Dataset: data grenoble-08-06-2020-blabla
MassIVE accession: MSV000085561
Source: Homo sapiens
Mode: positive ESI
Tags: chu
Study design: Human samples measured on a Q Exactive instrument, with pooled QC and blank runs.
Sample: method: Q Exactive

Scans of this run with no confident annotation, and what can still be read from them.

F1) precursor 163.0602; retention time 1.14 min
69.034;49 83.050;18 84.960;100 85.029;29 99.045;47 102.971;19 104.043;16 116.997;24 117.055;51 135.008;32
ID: Ion formula C6H11O5+; adduct and structure open.
Assigned peaks: 69.034 = C4H5O+ loss of C2H6O4; 83.050 = C5H7O+ loss of CH4O4; 85.029 = C4H5O2+ loss of C2H6O3; 99.045 = C5H7O2+ loss of CH2O2 + H2O; 117.055 = C5H9O3+ loss of CH2O2

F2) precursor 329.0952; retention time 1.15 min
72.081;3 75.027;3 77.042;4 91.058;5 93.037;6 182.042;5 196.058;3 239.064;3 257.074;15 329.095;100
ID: Ion formula C11H18N2NaO8+; adduct and structure open. This ion alone may not settle the call.

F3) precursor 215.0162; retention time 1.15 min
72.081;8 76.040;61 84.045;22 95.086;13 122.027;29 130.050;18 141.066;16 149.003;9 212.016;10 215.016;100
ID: Ion formula probably C6H8NaO7+. This ion alone may not settle the call. Much of the strong signal is not assigned to this ion.

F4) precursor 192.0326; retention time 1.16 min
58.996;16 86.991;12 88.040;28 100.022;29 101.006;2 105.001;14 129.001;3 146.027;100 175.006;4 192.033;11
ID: [M+H]+ of C6H9NO4S; best candidate, uncertain: 2-methyl-1,3-thiazolidine-2,4-dicarboxylic acid, CC1(C(=O)O)NC(C(=O)O)CS1. Class: Carboxylic acids and derivatives.
Assigned peaks: 58.996 = C2H3S+ loss of C4H7NO4; 86.991 = C3H3OS+ loss of C3H7NO3; 88.040 = C3H6NO2+ loss of C3H4O2S; 100.022 = C4H6NS+ loss of C2H4O4; 105.001 = C3H5O2S+ loss of C3H5NO2; 146.027 = C5H8NO2S+ loss of CH2O2; 192.033 = precursor
Chance of each structure for C6H9NO4S [M+H]+: 2-methyl-1,3-thiazolidine-2,4-dicarboxylic acid, CC1(C(=O)O)NC(C(=O)O)CS1: 0.50; 2-(carboxymethyl)-1,3-thiazolidine-4-carboxylic acid, O=C(O)CC1NC(C(=O)O)CS1: 0.08; 2-methyl-1,3-thiazolidine-2,5-dicarboxylic acid, CC1(C(=O)O)NCC(C(=O)O)S1: 0.05; thiomorpholine-3,5-dicarboxylic acid, O=C(O)C1CSCC(C(=O)O)N1: 0.04; something else: 0.33

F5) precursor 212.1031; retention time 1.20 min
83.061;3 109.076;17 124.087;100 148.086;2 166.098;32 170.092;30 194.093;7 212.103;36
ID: [M+H]+ of C9H13N3O3; best candidate, uncertain: N-Acetyl-1-methyl-histidine, CC(=O)NC(Cc1cn(C)cn1)C(=O)O. Class: Carboxylic acids and derivatives.
Assigned peaks: 109.076 = C6H9N2+ loss of C3H5NO3; 124.087 = C6H10N3+ loss of C3H4O3; 166.098 = C8H12N3O+ loss of CH2O2; 170.092 = C7H12N3O2+ loss of C2H2O; 194.093 = C9H12N3O2+ loss of H2O; 212.103 = precursor
Chance of each structure for C9H13N3O3 [M+H]+: N-Acetyl-1-methyl-histidine, CC(=O)NC(Cc1cn(C)cn1)C(=O)O: 0.52; N-Acetyl-3-methylhistidine, CC(=O)NC(Cc1cncn1C)C(=O)O: 0.05; something else: 0.43

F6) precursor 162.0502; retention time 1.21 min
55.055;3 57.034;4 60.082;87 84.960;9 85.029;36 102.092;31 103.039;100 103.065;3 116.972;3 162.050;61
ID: No annotation.

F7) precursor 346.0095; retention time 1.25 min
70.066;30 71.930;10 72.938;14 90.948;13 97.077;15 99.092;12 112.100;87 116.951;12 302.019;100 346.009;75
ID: Likely iron adduct ion: FeC10H14N2O8+.

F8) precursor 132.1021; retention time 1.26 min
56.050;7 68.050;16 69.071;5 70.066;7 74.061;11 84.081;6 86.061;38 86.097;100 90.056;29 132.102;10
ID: [M+H]+ of C6H13NO2; a weak lead is Leucine, CC(C)CC(N)C(=O)O or something close to it.
Assigned peaks: 56.050 = C3H6N+ loss of C3H8O2; 68.050 = C4H6N+ loss of C2H8O2; 69.071 = C5H9+ loss of CH5NO2; 70.066 = C4H8N+ loss of C2H6O2; 74.061 = C3H8NO+ loss of C3H6O; 84.081 = C5H10N+ loss of CH4O2; 86.061 = C4H8NO+ loss of C2H6O; 86.097 = C5H12N+ loss of CH2O2; 90.056 = C3H8NO2+ loss of C3H6; 132.102 = precursor
Chance of each structure for C6H13NO2 [M+H]+: Leucine, CC(C)CC(N)C(=O)O: 0.54; Isoleucine, CCC(C)C(N)C(=O)O: 0.06; something else: 0.40

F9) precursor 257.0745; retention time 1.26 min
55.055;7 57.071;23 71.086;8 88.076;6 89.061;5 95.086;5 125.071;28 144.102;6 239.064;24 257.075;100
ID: Ion formula probably C8H14N2NaO6+.
Assigned peaks: 55.055 = C4H7+; 57.071 = C4H9+; 71.086 = C5H11+ loss of C3H3N2NaO6; 88.076 = C4H10NO+ loss of C4H4NNaO5; 89.061 = C4H9O2+ loss of C4H5N2NaO4; 95.086 = C7H11+ loss of CH3N2NaO6; 125.071 = C6H9N2O+ loss of C2H5NaO5; 144.102 = C7H14NO2+ loss of CNNaO4; 239.064 = C8H12N2NaO5+ loss of H2O; 257.075 = precursor

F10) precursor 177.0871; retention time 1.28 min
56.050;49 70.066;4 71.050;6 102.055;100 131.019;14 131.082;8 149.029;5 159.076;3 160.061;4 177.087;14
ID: [M+H]+ of C6H12N2O4, probably Ethylenediaminediacetic acid, O=C(O)CNCCNCC(=O)O.
Assigned peaks: 56.050 = C3H6N+ loss of C3H7NO4; 71.050 = C4H7O+ loss of C2H6N2O3; 102.055 = C4H8NO2+ from *CCNCC(=O)O; 131.082 = C5H11N2O2+ loss of CH2O2; 160.061 = C6H10NO4+ loss of NH3; 177.087 = precursor
Chance of each structure for C6H12N2O4 [M+H]+: Ethylenediaminediacetic acid, O=C(O)CNCCNCC(=O)O: 0.70; 2-[2-aminoethyl(carboxymethyl)amino]acetic acid, NCCN(CC(=O)O)CC(=O)O: 0.11; something else: 0.19

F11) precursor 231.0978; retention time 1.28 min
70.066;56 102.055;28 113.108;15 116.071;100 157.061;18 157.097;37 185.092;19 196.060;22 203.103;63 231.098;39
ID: C9H15N2O5+; most likely C9H14N2O5 as [M+H]+. No structure assigned.
Assigned peaks: 70.066 = C4H8N+ loss of C5H7NO5; 102.055 = C4H8NO2+ loss of C5H7NO3; 113.108 = C6H13N2+ loss of C3H2O5; 116.071 = C5H10NO2+ loss of C4H5NO3; 157.061 = C6H9N2O3+ loss of C3H6O2; 157.097 = C7H13N2O2+ loss of C2H2O3; 185.092 = C8H13N2O3+ loss of CH2O2; 196.060 = C9H10NO4+ loss of H2O + NH3; 203.103 = C8H15N2O4+ loss of CO; 231.098 = precursor

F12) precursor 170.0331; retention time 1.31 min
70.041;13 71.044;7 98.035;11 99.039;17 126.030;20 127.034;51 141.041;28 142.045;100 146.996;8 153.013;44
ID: Small ions: 98.035 C3H4N3O+, 70.041 C2H4N3+.

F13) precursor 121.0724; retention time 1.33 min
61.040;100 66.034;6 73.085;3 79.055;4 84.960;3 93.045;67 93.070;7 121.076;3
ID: Ion formula probably C2H9N4O2+.

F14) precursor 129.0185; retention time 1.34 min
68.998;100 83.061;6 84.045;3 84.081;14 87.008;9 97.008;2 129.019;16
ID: Precursor loses C2H4O2 to 68.998. Small ions: 87.008 C3H3O3+.

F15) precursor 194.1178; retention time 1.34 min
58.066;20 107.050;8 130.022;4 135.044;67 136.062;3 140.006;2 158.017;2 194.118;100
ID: [M]+ of C11H16NO2; best candidate, uncertain: (4-carboxyphenyl)methyl-trimethylazanium, C[N+](C)(C)Cc1ccc(C(=O)O)cc1.
Assigned peaks: 58.066 = C3H8N+ loss of C8H8O2; 107.050 = C7H7O+ loss of C4H9NO; 135.044 = C8H7O2+ loss of C3H9N; 194.118 = precursor
Chance of each structure for C11H16NO2 [M]+: (4-carboxyphenyl)methyl-trimethylazanium, C[N+](C)(C)Cc1ccc(C(=O)O)cc1: 0.57; (3-carboxyphenyl)methyl-trimethylazanium, C[N+](C)(C)Cc1cccc(C(=O)O)c1: 0.06; something else: 0.37

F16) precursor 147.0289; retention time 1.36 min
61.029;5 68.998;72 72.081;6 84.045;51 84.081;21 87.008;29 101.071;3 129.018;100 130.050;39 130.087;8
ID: Precursor loses H2O to 129.018, C2H4O2 to 87.008. Small ions: 87.008 C3H3O3+, 84.045 C4H6NO+, 61.029 C2H5O2+. Commonly read as 84.045 (glutamate or glutamine fragment), though other structures fit.

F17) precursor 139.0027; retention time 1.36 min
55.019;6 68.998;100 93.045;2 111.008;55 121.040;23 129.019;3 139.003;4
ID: Ion formula probably C6H3O4+. Possibly formed in the source.
Assigned peaks: 55.019 = C3H3O+ loss of C3O3; 68.998 = C3HO2+ loss of C3H2O2; 111.008 = C5H3O3+ loss of CO; 139.003 = precursor

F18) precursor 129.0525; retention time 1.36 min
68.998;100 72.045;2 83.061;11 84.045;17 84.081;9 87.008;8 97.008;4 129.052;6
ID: Small ions: 84.045 C4H6NO+, 83.061 C4H7N2+. Commonly read as 84.045 (glutamate or glutamine fragment), though other structures fit.

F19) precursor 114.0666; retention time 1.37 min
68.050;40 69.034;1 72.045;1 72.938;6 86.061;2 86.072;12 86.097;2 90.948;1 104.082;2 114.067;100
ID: Ion formula probably C4H8N3O+.

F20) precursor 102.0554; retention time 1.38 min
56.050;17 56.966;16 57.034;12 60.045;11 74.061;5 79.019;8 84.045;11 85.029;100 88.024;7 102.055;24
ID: C4H8NO2+; most likely C4H7NO2 as [M+H]+. No structure assigned.
Assigned peaks: 56.050 = C3H6N+ loss of CH2O2; 57.034 = C3H5O+ loss of CH3NO; 60.045 = C2H6NO+ loss of C2H2O; 74.061 = C3H8NO+ loss of CO; 84.045 = C4H6NO+ loss of H2O; 85.029 = C4H5O2+ loss of NH3; 102.055 = precursor
Chance of each structure for C4H7NO2 [M+H]+: Acetoacetamide, CC(=O)CC(N)=O: 0.13; something else: 0.87

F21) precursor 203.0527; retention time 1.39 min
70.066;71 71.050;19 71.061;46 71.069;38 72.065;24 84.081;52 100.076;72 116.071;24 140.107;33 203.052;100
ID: Small ions: 71.061 C3H7N2+, 71.050 C4H7O+.

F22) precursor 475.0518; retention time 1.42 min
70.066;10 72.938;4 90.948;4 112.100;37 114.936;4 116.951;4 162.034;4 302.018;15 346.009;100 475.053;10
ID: Likely iron adduct ion: FeC15H24O12Na+.

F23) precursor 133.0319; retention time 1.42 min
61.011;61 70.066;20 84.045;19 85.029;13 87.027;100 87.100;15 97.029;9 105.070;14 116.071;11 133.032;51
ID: Precursor loses CH2O2 to 87.027, CH4S to 85.029. Small ions: 85.029 C4H5O2+.

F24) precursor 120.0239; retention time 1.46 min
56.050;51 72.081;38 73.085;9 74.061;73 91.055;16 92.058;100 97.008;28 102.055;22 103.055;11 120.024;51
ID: Unknown.

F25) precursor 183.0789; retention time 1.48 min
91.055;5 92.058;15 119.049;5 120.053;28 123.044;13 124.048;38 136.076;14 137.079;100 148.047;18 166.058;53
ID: Small ions: 91.055 C7H7+.

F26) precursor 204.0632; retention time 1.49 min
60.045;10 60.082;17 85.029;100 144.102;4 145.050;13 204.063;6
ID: Ion formula probably C9H11NNaO3+. This ion alone may not settle the call.
Assigned peaks: 60.045 = C2H6NO+ loss of C7H5NaO2; 85.029 = C4H5O2+ loss of C5H6NNaO; 145.050 = C7H8NNaO+•; 204.063 = precursor

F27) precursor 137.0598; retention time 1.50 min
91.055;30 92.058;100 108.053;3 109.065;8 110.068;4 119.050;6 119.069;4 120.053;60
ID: C8H9O2+; most likely C8H8O2 as [M+H]+. No structure assigned. Much of the strong signal is not assigned to this ion.

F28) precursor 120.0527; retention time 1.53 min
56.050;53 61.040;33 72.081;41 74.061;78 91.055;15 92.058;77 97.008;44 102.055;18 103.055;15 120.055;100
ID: Ion formula probably C8H7O+. The selected precursor is its M+1 isotope peak.

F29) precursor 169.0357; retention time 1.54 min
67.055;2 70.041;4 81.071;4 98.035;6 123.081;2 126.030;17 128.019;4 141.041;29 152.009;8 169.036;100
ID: [M+H]+ of C5H4N4O3, probably Uric acid, O=c1[nH]c(=O)c2[nH]c(O)nc2[nH]1.
Assigned peaks: 98.035 = C3H4N3O+ loss of C2HNO2; 126.030 = C4H4N3O2+ loss of HNCO; 141.041 = C4H5N4O2+ loss of CO; 169.036 = precursor
Chance of each structure for C5H4N4O3 [M+H]+: Uric acid, O=c1[nH]c(=O)c2[nH]c(O)nc2[nH]1: 0.85; 2,4-dihydro-1H-pyrazolo[4,3-d]pyrimidine-3,5,7-trione, O=c1[nH]c(=O)c2[nH][nH]c(=O)c2[nH]1: 0.04; something else: 0.11

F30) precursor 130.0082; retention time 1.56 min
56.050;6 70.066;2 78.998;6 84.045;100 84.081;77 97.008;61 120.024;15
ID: Likely aluminium adduct ion: AlC3H5NO3+.

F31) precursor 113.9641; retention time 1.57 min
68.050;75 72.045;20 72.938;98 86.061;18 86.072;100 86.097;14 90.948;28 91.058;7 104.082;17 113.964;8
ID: Likely iron adduct ion: FeC2H4NO+.

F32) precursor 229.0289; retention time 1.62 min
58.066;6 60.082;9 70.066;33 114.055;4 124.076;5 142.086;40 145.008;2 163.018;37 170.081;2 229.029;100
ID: Small ions: 114.055 C5H8NO2+, 70.066 C4H8N+. Commonly read as 70.066 (proline immonium), though other structures fit.

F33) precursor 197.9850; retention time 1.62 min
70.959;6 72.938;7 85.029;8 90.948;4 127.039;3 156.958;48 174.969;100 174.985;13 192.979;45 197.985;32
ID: Likely inorganic or metal-containing ion.

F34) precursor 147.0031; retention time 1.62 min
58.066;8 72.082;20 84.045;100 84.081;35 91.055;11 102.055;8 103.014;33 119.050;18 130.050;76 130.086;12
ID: Precursor loses CO2 to 103.014.
